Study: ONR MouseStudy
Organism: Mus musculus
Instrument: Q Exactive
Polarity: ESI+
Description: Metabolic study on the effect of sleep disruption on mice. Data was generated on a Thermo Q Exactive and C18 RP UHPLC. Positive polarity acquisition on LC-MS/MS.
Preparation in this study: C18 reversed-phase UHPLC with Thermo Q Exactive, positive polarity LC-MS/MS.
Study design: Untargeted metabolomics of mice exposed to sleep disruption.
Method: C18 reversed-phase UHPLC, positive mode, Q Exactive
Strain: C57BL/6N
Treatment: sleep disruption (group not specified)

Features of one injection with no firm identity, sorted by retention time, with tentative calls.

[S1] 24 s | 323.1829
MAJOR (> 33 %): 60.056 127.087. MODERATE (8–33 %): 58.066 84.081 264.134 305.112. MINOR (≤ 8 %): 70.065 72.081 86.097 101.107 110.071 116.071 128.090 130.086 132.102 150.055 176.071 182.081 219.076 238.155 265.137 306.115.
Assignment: Tentative composition C14H23N6O3+. (p = 0.58).
Annotated peaks: 58.066 = C3H8N+ | 84.081 = C5H10N+ | 127.087 = C6H11N2O+ | 130.086 = C6H12NO2+ | 238.155 = C12H20N3O2+ | 264.134 = C13H18N3O3+

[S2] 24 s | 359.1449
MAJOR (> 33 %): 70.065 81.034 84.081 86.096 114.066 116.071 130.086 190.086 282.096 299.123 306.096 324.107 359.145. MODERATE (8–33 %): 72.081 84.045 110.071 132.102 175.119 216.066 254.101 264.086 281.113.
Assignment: Tentative composition C15H23N2O8+. This spectrum alone may not be enough to confirm it. (p = 0.67).
Annotated peaks: 70.065 = C4H8N+ | 72.081 = C4H10N+ | 81.034 = C5H5O+ | 84.045 = C4H6NO+ | 84.081 = C5H10N+ | 86.096 = C5H12N+ | 116.071 = C5H10NO2+ | 130.086 = C6H12NO2+ | 132.102 = C6H14NO2+ | 190.086 = C11H12NO2+ | 216.066 = C12H10NO3+ | 254.101 = C12H16NO5+ | 264.086 = C13H14NO5+ | 281.113 = C13H17N2O5+ | 282.096 = C13H16NO6+ | 299.123 = C13H19N2O6+ | 306.096 = C15H16NO6+ | 324.107 = C15H18NO7+ | 359.145 = precursor

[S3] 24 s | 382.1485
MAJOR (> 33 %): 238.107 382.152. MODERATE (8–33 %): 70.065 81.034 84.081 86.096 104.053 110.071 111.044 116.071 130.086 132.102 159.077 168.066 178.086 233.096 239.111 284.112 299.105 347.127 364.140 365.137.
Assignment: Tentative composition C18H24NO8+. This spectrum alone may not be enough to confirm it. (p = 0.51).
Annotated peaks: 70.065 = C4H8N+ | 81.034 = C5H5O+ | 84.081 = C5H10N+ | 86.096 = C5H12N+ | 111.044 = C6H7O2+ | 116.071 = C5H10NO2+ | 130.086 = C6H12NO2+ | 132.102 = C6H14NO2+ | 168.066 = C8H10NO3+ | 178.086 = C10H12NO2+ | 233.096 = C17H13O+ | 238.107 = C12H16NO4+ | 284.112 = C13H18NO6+ | 364.140 = C18H22NO7+ | 382.152 = precursor

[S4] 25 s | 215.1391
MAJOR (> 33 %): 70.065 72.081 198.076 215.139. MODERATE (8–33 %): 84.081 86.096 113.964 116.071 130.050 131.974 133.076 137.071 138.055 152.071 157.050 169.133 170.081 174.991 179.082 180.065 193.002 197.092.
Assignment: C10H19N2O3+; most likely C10H18N2O3 as [M+H]+. No structure assigned. (p = 0.78).
Annotated peaks: 70.065 = C4H8N+ | 72.081 = C4H10N+ | 84.081 = C5H10N+ | 86.096 = C5H12N+ | 116.071 = C5H10NO2+ | 130.050 = C5H8NO3+ | 133.076 = C8H9N2+ | 137.071 = C7H9N2O+ | 138.055 = C7H8NO2+ | 152.071 = C8H10NO2+ | 169.133 = C9H17N2O+ | 170.081 = C8H12NO3+ | 215.139 = precursor

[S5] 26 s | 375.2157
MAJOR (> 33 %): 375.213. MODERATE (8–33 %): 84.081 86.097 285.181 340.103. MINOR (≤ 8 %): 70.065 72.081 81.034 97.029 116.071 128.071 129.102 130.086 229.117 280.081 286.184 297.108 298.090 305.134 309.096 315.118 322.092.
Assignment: Low-mass fragments fit 116.071 C5H10NO2+, 86.097 C5H12N+, 84.081 C5H10N+, 72.081 C4H10N+, 70.065 C4H8N+. No confident formula. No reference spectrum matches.

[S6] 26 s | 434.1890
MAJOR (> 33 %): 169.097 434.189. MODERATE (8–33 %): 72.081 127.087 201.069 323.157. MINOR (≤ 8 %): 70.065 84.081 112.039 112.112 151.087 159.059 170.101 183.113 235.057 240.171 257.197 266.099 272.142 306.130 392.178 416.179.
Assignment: C17H32N5O4S2+; most likely C17H31N5O4S2 as [M+H]+. No structure assigned. Likely class: Carboxylic acids and derivatives. (p = 0.87).
Annotated peaks: 70.065 = C4H8N+ | 72.081 = C4H10N+ | 84.081 = C5H10N+ | 112.039 = C5H6NO2+ | 112.112 = C7H14N+ | 127.087 = C6H11N2O+ | 151.087 = C8H11N2O+ | 159.059 = C6H11N2OS+ | 169.097 = C8H13N2O2+ | 183.113 = C9H15N2O2+ | 240.171 = C12H22N3O2+ | 257.197 = C12H25N4O2+ | 266.099 = C9H20N3O2S2+ | 272.142 = C12H22N3O2S+ | 306.130 = C12H24N3O2S2+ | 323.157 = C12H27N4O2S2+ | 392.178 = C15H30N5O3S2+ | 416.179 = C17H30N5O3S2+ | 434.189 = precursor

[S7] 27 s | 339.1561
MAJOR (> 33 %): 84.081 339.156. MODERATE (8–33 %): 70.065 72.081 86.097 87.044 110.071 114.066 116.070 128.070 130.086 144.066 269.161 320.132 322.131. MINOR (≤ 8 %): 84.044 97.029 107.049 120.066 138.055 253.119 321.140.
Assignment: Precursor loses NH3 to 322.131. Low-mass fragments fit 144.066 C6H10NO3+, 120.066 C4H10NO3+, 116.070 C5H10NO2+, 87.044 C4H7O2+, 86.097 C5H12N+, 84.081 C5H10N+, 84.044 C4H6NO+, 72.081 C4H10N+, 70.065 C4H8N+. Tentative formulas, best first: C16H23N2O6+, score 0.46. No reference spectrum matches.

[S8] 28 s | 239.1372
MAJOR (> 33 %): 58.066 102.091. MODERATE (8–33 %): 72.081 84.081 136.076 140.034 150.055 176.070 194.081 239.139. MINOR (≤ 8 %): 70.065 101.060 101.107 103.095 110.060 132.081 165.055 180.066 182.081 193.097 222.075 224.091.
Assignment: Tentative composition C12H19N2O3+. A better scan would help confirm this. (p = 0.66).
Annotated peaks: 58.066 = C3H8N+ | 72.081 = C4H10N+ | 84.081 = C5H10N+ | 101.107 = C5H13N2+ | 102.091 = C5H12NO+ | 136.076 = C8H10NO+ | 140.034 = C6H6NO3+ | 150.055 = C8H8NO2+ | 165.055 = C9H9O3+ | 176.070 = C10H10NO2+ | 182.081 = C9H12NO3+ | 194.081 = C10H12NO3+ | 239.139 = precursor

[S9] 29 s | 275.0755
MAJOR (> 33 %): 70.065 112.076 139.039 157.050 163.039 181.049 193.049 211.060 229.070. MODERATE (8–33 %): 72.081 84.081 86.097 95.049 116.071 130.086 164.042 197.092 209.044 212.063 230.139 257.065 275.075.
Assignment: C10H12N4NaO4+; most likely C10H12N4O4 as [M+Na]+. No structure assigned. A better scan would help confirm this. (p = 0.86).
Chance of each structure for C10H12N4O4 [M+Na]+: Deoxyinosine, O=c1[nH]cnc2c1ncn2C1CC(O)C(CO)O1: 0.23 | none of these: 0.77
Annotated peaks: 70.065 = C4H8N+ | 72.081 = C4H10N+ | 84.081 = C5H10N+ | 95.049 = C6H7O+ | 112.076 = C6H10NO+ | 116.071 = C5H10NO2+ | 139.039 = C7H7O3+ | 211.060 = C9H8N4NaO+ | 229.070 = C9H10N4NaO2+ | 257.065 = C10H10N4NaO3+ | 275.075 = precursor

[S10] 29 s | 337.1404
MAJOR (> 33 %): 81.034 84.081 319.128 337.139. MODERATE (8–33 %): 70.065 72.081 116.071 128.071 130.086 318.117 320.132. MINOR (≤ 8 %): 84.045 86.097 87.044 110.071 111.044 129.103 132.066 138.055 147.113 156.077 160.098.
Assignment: Tentative composition C16H21N2O6+. (p = 0.78).
Annotated peaks: 70.065 = C4H8N+ | 72.081 = C4H10N+ | 81.034 = C5H5O+ | 84.045 = C4H6NO+ | 84.081 = C5H10N+ | 86.097 = C5H12N+ | 87.044 = C4H7O2+ | 111.044 = C6H7O2+ | 116.071 = C5H10NO2+ | 128.071 = C6H10NO2+ | 129.103 = C6H13N2O+ | 130.086 = C6H12NO2+ | 132.066 = C5H10NO3+ | 138.055 = C7H8NO2+ | 147.113 = C6H15N2O2+ | 160.098 = C7H14NO3+ | 319.128 = C16H19N2O5+ | 337.139 = precursor

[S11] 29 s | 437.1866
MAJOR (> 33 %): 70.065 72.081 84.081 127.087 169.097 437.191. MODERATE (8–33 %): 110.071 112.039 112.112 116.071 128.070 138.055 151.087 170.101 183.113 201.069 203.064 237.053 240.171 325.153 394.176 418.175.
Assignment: Low-mass fragments fit 116.071 C5H10NO2+, 112.112 C7H14N+, 112.039 C5H6NO2+, 84.081 C5H10N+, 72.081 C4H10N+, 70.065 C4H8N+. No confident formula. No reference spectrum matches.

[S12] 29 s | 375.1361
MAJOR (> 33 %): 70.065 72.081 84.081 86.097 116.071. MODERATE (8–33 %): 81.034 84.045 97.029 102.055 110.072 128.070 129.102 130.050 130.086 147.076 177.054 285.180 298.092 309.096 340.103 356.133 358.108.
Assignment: Precursor loses NH3 to 358.108. Tentative formulas, best first: C19H23N2O4S+, score 0.67; C22H19N2O4+, score 0.12. Top candidate: [M+H]+ of C19H22N2O4S. Under C19H23N2O4S+: assigned ions: 298.092 C17H16NO2S+, 177.054 C10H9O3+, 147.076 C5H11N2O3+, 130.086 C6H12NO2+, 130.050 C5H8NO3+, 129.102 C6H13N2O+, 128.070 C6H10NO2+, 116.071 C5H10NO2+, 102.055 C4H8NO2+, 97.029 C5H5O2+, 86.097 C5H12N+, 84.081 C5H10N+, 84.045 C4H6NO+, 81.034 C5H5O+, 72.081 C4H10N+, 70.065 C4H8N+. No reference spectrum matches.

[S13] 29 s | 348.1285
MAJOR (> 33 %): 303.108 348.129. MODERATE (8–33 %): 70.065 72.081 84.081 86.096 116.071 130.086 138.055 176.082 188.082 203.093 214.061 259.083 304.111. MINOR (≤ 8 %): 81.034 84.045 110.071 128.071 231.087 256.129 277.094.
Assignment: Ion formula C14H22NO9+; adduct and structure open. A better scan would help confirm this. (p = 0.92).
Annotated peaks: 81.034 = C5H5O+ | 176.082 = C11H12O2+• | 203.093 = C9H15O5+ | 214.061 = C13H10O3+• | 231.087 = C10H15O6+ | 256.129 = C13H20O5+• | 259.083 = C11H15O7+ | 303.108 = C13H19O8+ | 348.129 = precursor

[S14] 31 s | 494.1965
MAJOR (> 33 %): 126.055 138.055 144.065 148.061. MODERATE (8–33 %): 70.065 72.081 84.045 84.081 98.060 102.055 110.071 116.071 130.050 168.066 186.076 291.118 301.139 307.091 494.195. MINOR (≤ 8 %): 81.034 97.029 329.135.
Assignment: Tentatively CC(=O)NC1C(O)OC(CO)C(O)C1OC(C)C(=O)NC(C)C(=O)NC(CCC(=O)O)C(=O)O or a related isomer (C19H31N3O12, [M+H]+). (p = 0.57).
Chance of each structure for C19H31N3O12 [M+H]+: CC(=O)NC1C(O)OC(CO)C(O)C1OC(C)C(=O)NC(C)C(=O)NC(CCC(=O)O)C(=O)O: 0.57 | none of these: 0.43
Annotated peaks: 70.065 = C4H8N+ | 72.081 = C4H10N+ | 81.034 = C5H5O+ | 84.045 = C4H6NO+ | 84.081 = C5H10N+ | 97.029 = C5H5O2+ | 98.060 = C5H8NO+ | 102.055 = C4H8NO2+ | 110.071 = C5H8N3+ | 116.071 = C5H10NO2+ | 126.055 = C6H8NO2+ | 130.050 = C5H8NO3+ | 138.055 = C7H8NO2+ | 144.065 = C6H10NO3+ | 148.061 = C5H10NO4+ | 168.066 = C8H10NO3+ | 186.076 = C8H12NO4+ | 291.118 = C11H19N2O7+ | 301.139 = C13H21N2O6+ | 307.091 = C11H17NO9+• | 329.135 = C14H21N2O7+ | 494.195 = precursor

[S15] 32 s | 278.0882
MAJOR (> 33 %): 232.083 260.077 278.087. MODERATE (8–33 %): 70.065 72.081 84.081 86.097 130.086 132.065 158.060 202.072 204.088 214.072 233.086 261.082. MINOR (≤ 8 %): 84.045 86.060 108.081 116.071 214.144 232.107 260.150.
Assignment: Precursor loses H2O to 260.077, CH2O2 to 232.083, CH2O2 + H2O to 214.072, C2H2O3 to 204.088. Low-mass fragments fit 132.065 C5H10NO3+, 116.071 C5H10NO2+, 108.081 C7H10N+, 86.097 C5H12N+, 86.060 C4H8NO+, 84.081 C5H10N+, 72.081 C4H10N+, 70.065 C4H8N+. Tentative formulas, best first: C10H16NO8+, score 0.36; C11H20NO3S2+, score 0.10. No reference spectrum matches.
